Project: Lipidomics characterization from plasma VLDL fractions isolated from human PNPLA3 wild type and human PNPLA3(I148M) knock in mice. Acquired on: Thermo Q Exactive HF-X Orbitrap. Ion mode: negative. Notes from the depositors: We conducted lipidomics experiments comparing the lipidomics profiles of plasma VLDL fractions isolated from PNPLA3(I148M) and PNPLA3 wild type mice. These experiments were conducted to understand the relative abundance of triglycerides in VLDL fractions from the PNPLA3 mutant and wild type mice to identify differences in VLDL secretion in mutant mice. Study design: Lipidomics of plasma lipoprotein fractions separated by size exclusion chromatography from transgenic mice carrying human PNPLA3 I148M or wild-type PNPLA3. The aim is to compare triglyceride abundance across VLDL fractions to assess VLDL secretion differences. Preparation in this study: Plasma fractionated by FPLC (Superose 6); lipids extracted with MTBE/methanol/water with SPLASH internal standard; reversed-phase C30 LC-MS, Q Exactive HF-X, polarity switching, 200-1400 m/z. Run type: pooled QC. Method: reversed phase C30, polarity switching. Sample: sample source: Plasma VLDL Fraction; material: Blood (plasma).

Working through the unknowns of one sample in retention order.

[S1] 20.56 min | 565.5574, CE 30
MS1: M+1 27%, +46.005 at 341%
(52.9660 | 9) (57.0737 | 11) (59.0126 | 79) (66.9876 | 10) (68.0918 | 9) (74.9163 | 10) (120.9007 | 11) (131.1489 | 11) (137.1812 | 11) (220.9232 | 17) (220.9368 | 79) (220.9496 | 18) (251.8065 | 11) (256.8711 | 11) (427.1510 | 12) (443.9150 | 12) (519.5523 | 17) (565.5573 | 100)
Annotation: Reads as inorganic or metal-containing ion. (p = 0.65)

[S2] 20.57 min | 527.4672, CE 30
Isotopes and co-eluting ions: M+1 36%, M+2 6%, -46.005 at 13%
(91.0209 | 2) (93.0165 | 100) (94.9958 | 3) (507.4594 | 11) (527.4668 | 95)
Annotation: Composition C32H63O5-; not identified further. This ion alone may not settle the call. Much of the strong signal is not assigned to this ion.

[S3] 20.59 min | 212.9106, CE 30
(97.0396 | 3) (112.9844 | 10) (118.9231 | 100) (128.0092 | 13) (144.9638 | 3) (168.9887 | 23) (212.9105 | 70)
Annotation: Reads as inorganic or metal-containing ion. (p = 0.80)

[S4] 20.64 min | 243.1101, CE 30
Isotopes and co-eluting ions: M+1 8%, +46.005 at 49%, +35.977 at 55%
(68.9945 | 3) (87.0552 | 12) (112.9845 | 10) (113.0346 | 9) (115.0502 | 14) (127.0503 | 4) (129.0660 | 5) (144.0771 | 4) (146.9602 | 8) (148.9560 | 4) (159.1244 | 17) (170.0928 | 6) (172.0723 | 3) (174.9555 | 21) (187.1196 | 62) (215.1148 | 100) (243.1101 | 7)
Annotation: Reads as magnesium adduct ion (MgC11H15N4O-). (p = 0.50)

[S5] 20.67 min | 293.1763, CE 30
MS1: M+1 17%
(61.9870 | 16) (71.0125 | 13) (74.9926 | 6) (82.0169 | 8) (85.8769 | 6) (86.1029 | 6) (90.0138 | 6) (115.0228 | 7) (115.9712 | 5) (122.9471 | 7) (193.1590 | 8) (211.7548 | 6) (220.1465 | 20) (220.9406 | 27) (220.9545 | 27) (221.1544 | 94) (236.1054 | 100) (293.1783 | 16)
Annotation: Best ion formula, uncertain: C17H25O4-. (p = 0.86).
Peak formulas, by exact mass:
  193.1590 = C13H21O-
  220.1465 = C14H20O2-•
  221.1544 = C14H21O2-
  236.1054 = C13H16O4-•
  293.1783 = precursor

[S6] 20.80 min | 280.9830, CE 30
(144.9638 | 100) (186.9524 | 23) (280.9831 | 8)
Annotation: Reads as inorganic or metal-containing ion. (p = 0.80) The spectrum may be mixed.

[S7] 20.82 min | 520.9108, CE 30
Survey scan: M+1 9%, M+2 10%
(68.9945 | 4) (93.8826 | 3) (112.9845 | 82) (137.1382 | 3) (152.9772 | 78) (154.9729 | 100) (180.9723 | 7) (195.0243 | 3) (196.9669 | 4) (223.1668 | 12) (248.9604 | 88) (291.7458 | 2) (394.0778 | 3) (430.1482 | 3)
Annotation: Reads as inorganic or metal-containing ion. (p = 0.80)

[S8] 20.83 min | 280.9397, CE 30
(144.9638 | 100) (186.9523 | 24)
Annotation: Reads as inorganic or metal-containing ion. (p = 0.80)

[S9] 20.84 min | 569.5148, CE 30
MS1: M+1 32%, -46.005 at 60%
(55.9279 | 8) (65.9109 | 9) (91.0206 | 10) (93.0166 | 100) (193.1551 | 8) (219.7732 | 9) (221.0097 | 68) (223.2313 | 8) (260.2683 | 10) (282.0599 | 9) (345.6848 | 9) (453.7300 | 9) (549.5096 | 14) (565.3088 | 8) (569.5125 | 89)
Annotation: Best ion formula, uncertain: C35H69O5-. This ion alone may not settle the call. Much of the strong signal is not assigned to this ion.

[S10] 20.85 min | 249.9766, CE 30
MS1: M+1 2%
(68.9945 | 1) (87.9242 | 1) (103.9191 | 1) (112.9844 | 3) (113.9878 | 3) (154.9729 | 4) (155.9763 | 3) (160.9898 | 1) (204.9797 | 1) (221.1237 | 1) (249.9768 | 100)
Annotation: Reads as inorganic or metal-containing ion. (p = 0.80)

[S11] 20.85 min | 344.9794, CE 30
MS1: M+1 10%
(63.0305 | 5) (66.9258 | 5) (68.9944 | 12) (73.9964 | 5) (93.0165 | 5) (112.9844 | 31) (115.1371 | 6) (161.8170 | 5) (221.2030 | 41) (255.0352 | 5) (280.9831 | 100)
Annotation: Reads as inorganic or metal-containing ion. (p = 0.80)

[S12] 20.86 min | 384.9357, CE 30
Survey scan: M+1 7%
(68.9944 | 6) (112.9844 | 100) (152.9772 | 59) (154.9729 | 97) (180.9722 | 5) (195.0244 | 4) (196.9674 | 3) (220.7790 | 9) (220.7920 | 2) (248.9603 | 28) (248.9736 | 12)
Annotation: Reads as inorganic or metal-containing ion. (p = 0.80)

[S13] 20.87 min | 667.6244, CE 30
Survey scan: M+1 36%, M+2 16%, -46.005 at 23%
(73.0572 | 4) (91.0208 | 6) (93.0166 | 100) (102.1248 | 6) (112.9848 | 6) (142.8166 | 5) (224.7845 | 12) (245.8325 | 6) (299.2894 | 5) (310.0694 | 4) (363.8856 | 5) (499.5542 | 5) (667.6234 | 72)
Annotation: Best ion formula, uncertain: C42H83O5-. This ion alone may not settle the call. Much of the strong signal is not assigned to this ion.

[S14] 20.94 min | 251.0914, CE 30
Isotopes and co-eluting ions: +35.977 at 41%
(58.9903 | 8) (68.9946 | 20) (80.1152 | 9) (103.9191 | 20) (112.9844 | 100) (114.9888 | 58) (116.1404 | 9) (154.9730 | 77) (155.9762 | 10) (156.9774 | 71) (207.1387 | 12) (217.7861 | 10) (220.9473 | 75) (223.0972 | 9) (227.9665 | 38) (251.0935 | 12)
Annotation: Composition C8H16ClN4O3-; not identified further. This ion alone may not settle the call. Much of the strong signal is not assigned to this ion.

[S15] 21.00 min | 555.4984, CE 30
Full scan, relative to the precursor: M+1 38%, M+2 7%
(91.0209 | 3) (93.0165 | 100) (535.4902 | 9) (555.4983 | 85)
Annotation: Best ion formula, uncertain: C34H67O5-. This ion alone may not settle the call. Much of the strong signal is not assigned to this ion.
